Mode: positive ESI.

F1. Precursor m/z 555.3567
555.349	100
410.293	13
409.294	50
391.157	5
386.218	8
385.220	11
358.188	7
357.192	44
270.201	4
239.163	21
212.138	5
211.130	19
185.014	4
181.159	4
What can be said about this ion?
Tentatively CCCCCCCCCC(CC(=O)O)OC(=O)CC(CCCCCCC)OC1OC(C)C(O)C(O)C1O or a related isomer (C28H52O9, [M+Na]+). Class: Fatty Acyls. Confidence 0.52. Retention time: 345 s.
Possible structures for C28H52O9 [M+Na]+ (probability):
- CCCCCCCCCC(CC(=O)O)OC(=O)CC(CCCCCCC)OC1OC(C)C(O)C(O)C1O: 0.40
- CCCCCCCCCC(CC(=O)OC(CCCCCCC)CC(=O)O)OC1OC(C)C(O)C(O)C1O: 0.15
- something else: 0.45
Annotated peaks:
- 181.159: C12H21O+
- 211.130: C10H20NaO3+
- 555.349: C28H52NaO9+ (precursor)

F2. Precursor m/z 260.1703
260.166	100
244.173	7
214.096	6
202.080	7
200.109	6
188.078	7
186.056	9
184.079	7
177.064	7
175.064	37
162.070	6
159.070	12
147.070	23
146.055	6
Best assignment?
Probably not a sample metabolite as such: calcium adduct ion, CaC15H26N+. This scan alone may not settle the call. Confidence 0.68. Retention time: 345 s.

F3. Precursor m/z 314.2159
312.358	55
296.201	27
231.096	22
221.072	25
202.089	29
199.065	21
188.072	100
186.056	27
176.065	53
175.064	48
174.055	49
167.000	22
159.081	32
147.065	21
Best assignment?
Best ion formula, uncertain: C20H28NO2+. This scan alone may not settle the call. Retention time: 345 s.

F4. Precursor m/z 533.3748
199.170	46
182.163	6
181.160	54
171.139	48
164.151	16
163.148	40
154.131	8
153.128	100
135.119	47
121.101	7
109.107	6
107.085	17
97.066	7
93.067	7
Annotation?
Tentatively CCCCCCCCCC(CC(=O)OC(CCCCCCC)CC(=O)O)OC1OC(C)C(O)C(O)C1O or a related isomer (C28H52O9, [M+H]+). Class: Fatty Acyls. Confidence 0.52. Retention time: 345 s.
Possible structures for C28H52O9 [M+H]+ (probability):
- CCCCCCCCCC(CC(=O)OC(CCCCCCC)CC(=O)O)OC1OC(C)C(O)C(O)C1O: 0.26
- CCCCCCCCCC(CC(=O)O)OC(=O)CC(CCCCCCC)OC1OC(C)C(O)C(O)C1O: 0.18
- something else: 0.56
Annotated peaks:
- 97.066: C6H9O+
- 107.085: C8H11+
- 121.101: C9H13+
- 153.128: C10H17O+
- 163.148: C12H19+
- 171.139: C10H19O2+
- 181.160: C12H21O+
- 199.170: C12H23O2+

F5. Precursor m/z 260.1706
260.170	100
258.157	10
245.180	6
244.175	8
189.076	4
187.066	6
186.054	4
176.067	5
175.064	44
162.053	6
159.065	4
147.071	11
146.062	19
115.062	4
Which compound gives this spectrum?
Probably not a sample metabolite as such: calcium adduct ion, CaC15H26N+. This scan alone may not settle the call. Confidence 0.69. Retention time: 347 s.

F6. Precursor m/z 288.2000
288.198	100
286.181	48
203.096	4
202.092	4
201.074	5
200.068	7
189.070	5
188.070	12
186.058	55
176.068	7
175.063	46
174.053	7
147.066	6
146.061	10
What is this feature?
Probably not a sample metabolite as such: calcium adduct ion, CaC17H30N+. Confidence 0.56. Retention time: 349 s.

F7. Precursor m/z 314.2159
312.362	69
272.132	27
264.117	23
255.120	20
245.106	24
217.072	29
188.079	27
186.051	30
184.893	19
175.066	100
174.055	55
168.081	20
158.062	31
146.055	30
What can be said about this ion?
Best ion formula, uncertain: C20H28NO2+. This scan alone may not settle the call. Much of the strong signal is not assigned to this ion. Retention time: 349 s.

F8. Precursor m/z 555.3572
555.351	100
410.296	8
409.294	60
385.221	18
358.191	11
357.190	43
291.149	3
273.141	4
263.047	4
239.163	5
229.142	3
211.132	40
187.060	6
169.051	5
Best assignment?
Tentatively CCCCCCCCCC(CC(=O)O)OC(=O)CC(CCCCCCC)OC1OC(C)C(O)C(O)C1O or a related isomer (C28H52O9, [M+Na]+). Class: Fatty Acyls. Confidence 0.51. Retention time: 351 s.
Possible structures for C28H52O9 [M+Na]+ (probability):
- CCCCCCCCCC(CC(=O)O)OC(=O)CC(CCCCCCC)OC1OC(C)C(O)C(O)C1O: 0.41
- CCCCCCCCCC(CC(=O)OC(CCCCCCC)CC(=O)O)OC1OC(C)C(O)C(O)C1O: 0.14
- something else: 0.45
Annotated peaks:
- 169.051: C8H9O4+
- 187.060: C8H11O5+
- 555.351: C28H52NaO9+ (precursor)

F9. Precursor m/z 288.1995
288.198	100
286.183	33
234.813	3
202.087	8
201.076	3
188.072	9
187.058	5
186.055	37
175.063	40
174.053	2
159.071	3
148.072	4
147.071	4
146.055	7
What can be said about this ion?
Probably not a sample metabolite as such: calcium adduct ion, CaC17H30N+. Confidence 0.56. Retention time: 351 s.

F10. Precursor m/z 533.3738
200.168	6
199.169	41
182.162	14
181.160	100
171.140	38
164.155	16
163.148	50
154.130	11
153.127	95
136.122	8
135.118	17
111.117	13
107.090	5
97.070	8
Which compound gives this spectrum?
Tentatively CCCCCCCCCC(CC(=O)OC(CCCCCCC)CC(=O)O)OC1OC(C)C(O)C(O)C1O or a related isomer (C28H52O9, [M+H]+). Class: Fatty Acyls. Confidence 0.52. Retention time: 351 s.
Possible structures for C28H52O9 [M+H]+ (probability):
- CCCCCCCCCC(CC(=O)OC(CCCCCCC)CC(=O)O)OC1OC(C)C(O)C(O)C1O: 0.26
- CCCCCCCCCC(CC(=O)O)OC(=O)CC(CCCCCCC)OC1OC(C)C(O)C(O)C1O: 0.18
- something else: 0.56
Annotated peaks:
- 111.117: C8H15+
- 135.118: C10H15+
- 153.127: C10H17O+
- 163.148: C12H19+
- 181.160: C12H21O+
- 199.169: C12H23O2+

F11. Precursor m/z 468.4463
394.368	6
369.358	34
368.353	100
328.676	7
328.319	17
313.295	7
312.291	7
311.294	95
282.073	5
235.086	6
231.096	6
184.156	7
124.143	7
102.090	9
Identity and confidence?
Tentatively CCCCCCCCCCCCCCCCCC(=O)OCCN1C(C)(C)CC(O)CC1(C)C or a related isomer (C29H57NO3, [M+H]+). This scan alone may not settle the call. Confidence 0.56. Retention time: 353 s.
Possible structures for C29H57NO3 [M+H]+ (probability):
- CCCCCCCCCCCCCCCCCC(=O)OCCN1C(C)(C)CC(O)CC1(C)C: 0.56
- something else: 0.44
Annotated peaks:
- 102.090: C5H12NO+
- 311.294: C20H39O2+
- 312.291: C19H38NO2+
- 328.319: C20H42NO2+
- 368.353: C23H46NO2+
- 394.368: C25H48NO2+

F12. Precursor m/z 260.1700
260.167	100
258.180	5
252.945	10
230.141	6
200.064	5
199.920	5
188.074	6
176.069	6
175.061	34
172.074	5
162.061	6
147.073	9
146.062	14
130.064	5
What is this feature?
Probably not a sample metabolite as such: calcium adduct ion, CaC15H26N+. This scan alone may not settle the call. Confidence 0.67. Retention time: 353 s.

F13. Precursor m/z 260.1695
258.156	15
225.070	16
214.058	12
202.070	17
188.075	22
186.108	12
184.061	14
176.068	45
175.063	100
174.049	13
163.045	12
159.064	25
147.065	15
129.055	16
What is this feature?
Probably not a sample metabolite as such: calcium adduct ion, CaC15H26N+. This scan alone may not settle the call. Confidence 0.59. Retention time: 355 s.

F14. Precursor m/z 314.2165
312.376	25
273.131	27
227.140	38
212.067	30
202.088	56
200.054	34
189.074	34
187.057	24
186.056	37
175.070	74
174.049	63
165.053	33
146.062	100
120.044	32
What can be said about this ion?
Likely metal adduct ion. This scan alone may not settle the call. Confidence 0.63. Retention time: 356 s.

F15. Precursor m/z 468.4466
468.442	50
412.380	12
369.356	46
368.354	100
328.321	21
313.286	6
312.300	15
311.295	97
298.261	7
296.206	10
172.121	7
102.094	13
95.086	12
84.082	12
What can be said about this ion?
Tentatively CCCCCCCCCCCCCCCCCC(=O)OCCN1C(C)(C)CC(O)CC1(C)C or a related isomer (C29H57NO3, [M+H]+). This scan alone may not settle the call. Confidence 0.54. Retention time: 357 s.
Possible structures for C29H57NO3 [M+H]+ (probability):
- CCCCCCCCCCCCCCCCCC(=O)OCCN1C(C)(C)CC(O)CC1(C)C: 0.54
- something else: 0.46
Annotated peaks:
- 84.082: C5H10N+
- 95.086: C7H11+
- 311.295: C20H39O2+
- 328.321: C20H42NO2+
- 368.354: C23H46NO2+
- 412.380: C25H50NO3+
- 468.442: C29H58NO3+ (precursor)

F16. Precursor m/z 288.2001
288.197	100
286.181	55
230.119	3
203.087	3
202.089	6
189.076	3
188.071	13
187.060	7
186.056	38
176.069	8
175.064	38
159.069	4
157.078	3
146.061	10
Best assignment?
Probably not a sample metabolite as such: calcium adduct ion, CaC17H30N+. Confidence 0.56. Retention time: 357 s.

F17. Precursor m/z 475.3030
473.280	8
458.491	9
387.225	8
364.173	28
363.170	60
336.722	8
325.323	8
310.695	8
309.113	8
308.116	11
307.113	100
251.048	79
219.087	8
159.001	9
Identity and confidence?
C28H44O4P+; most likely C28H43O4P as [M+H]+. No structure assigned. Class: Organic phosphoric acids and derivatives. Confidence 0.84. Retention time: 358 s.
Possible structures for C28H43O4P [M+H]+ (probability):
- bis(2,4-ditert-butylphenyl) hydrogen phosphate, CC(C)(C)c1ccc(OP(=O)(O)Oc2ccc(C(C)(C)C)cc2C(C)(C)C)c(C(C)(C)C)c1: 0.30
- bis(2,6-ditert-butylphenyl) hydrogen phosphate, CC(C)(C)c1cccc(C(C)(C)C)c1OP(=O)(O)Oc1c(C(C)(C)C)cccc1C(C)(C)C: 0.07
- CC(C)(C)CC(C)(C)c1ccc(OP(=O)(O)Oc2ccc(C(C)(C)CC(C)(C)C)cc2)cc1: 0.04
- bis(3,5-ditert-butylphenyl) hydrogen phosphate, CC(C)(C)c1cc(OP(=O)(O)Oc2cc(C(C)(C)C)cc(C(C)(C)C)c2)cc(C(C)(C)C)c1: 0.03
- something else: 0.56
Annotated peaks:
- 307.113: C16H20O4P+
- 363.170: C20H28O4P+

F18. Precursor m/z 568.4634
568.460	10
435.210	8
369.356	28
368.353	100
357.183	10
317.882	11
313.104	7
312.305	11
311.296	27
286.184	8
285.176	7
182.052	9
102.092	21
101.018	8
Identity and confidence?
Best ion formula, uncertain: C33H62NO6+. This scan alone may not settle the call. Confidence 0.66. Retention time: 358 s.
Possible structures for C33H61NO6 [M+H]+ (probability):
- CCCCCCCCCCCCCCCCCC(=O)OCCN1C(C)(C)CC(OC(=O)CCC(=O)O)CC1(C)C (in silico): 0.14
- something else: 0.86
Annotated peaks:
- 102.092: C5H12NO+
- 311.296: C20H39O2+
- 368.353: C23H46NO2+
- 568.460: C33H62NO6+ (precursor)

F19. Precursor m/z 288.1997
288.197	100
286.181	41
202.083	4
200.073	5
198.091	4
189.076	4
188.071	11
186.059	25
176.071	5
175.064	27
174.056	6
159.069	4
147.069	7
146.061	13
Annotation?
Probably not a sample metabolite as such: calcium adduct ion, CaC17H30N+. Confidence 0.56. Retention time: 359 s.

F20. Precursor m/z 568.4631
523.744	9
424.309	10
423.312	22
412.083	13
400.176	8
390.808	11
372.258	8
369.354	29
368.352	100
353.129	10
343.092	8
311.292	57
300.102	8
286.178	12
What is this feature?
Best ion formula, uncertain: C33H62NO6+. This scan alone may not settle the call. Confidence 0.72. Retention time: 360 s.
Possible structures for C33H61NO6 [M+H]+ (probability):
- CCCCCCCCCCCCCCCCCC(=O)OCCN1C(C)(C)CC(OC(=O)CCC(=O)O)CC1(C)C (in silico): 0.13
- something else: 0.87
Annotated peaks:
- 286.178: C18H24NO2+
- 311.292: C20H39O2+
- 368.352: C23H46NO2+
- 423.312: C25H43O5+
- 424.309: C24H42NO5+

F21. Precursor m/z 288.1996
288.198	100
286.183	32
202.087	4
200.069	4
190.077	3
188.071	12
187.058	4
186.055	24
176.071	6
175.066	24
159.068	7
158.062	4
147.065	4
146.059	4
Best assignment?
Probably not a sample metabolite as such: calcium adduct ion, CaC17H30N+. Confidence 0.56. Retention time: 361 s.

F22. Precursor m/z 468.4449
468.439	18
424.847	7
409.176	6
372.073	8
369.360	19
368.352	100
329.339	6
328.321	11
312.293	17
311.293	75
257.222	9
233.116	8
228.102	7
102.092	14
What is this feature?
Tentatively CCCCCCCCCCCCCCCCCC(=O)OCCN1C(C)(C)CC(O)CC1(C)C or a related isomer (C29H57NO3, [M+H]+). Class: Fatty Acyls. Confidence 0.59. Retention time: 363 s.
Possible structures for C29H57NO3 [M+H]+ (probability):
- CCCCCCCCCCCCCCCCCC(=O)OCCN1C(C)(C)CC(O)CC1(C)C: 0.59
- something else: 0.41
Annotated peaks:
- 102.092: C5H12NO+
- 311.293: C20H39O2+
- 312.293: C19H38NO2+
- 328.321: C20H42NO2+
- 329.339: C21H45O2+
- 368.352: C23H46NO2+
- 468.439: C29H58NO3+ (precursor)

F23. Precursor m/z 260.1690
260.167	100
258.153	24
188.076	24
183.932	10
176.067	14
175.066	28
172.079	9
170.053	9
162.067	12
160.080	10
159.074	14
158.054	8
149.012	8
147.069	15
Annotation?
Probably not a sample metabolite as such: calcium adduct ion, CaC15H26N+. This scan alone may not settle the call. Confidence 0.65. Retention time: 365 s.

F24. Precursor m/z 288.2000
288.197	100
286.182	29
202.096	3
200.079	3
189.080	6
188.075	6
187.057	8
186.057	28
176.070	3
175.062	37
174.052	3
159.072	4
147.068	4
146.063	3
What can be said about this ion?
Probably not a sample metabolite as such: calcium adduct ion, CaC17H30N+. Confidence 0.56. Retention time: 367 s.

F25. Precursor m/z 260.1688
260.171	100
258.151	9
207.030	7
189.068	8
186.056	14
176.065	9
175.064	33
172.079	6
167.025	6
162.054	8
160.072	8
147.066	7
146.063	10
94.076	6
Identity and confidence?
Probably not a sample metabolite as such: calcium adduct ion, CaC15H26N+. This scan alone may not settle the call. Confidence 0.68. Retention time: 368 s.

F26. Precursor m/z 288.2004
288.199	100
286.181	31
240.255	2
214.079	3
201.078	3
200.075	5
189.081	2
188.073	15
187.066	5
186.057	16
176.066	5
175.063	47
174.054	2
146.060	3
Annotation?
Probably not a sample metabolite as such: calcium adduct ion, CaC17H30N+. Confidence 0.56. Retention time: 370 s.

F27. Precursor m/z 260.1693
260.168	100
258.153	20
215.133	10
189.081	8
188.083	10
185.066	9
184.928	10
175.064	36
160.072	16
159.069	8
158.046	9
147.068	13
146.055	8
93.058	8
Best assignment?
Probably not a sample metabolite as such: calcium adduct ion, CaC15H26N+. This scan alone may not settle the call. Confidence 0.75. Retention time: 374 s.

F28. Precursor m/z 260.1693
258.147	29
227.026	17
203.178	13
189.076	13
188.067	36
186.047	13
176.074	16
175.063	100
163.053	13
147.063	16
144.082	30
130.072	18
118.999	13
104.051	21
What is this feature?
Probably not a sample metabolite as such: calcium adduct ion, CaC15H26N+. This scan alone may not settle the call. Confidence 0.64. Retention time: 376 s.

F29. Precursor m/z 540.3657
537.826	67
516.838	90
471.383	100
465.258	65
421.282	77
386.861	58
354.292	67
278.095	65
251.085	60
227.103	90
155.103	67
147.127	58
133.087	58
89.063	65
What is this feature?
Best ion formula, uncertain: C33H50NO5+. The call may need more than this one scan. Retention time: 378 s.

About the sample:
Organism or sample type: Pseudomonas aeruginosa
Instrument: microTOF LC
Run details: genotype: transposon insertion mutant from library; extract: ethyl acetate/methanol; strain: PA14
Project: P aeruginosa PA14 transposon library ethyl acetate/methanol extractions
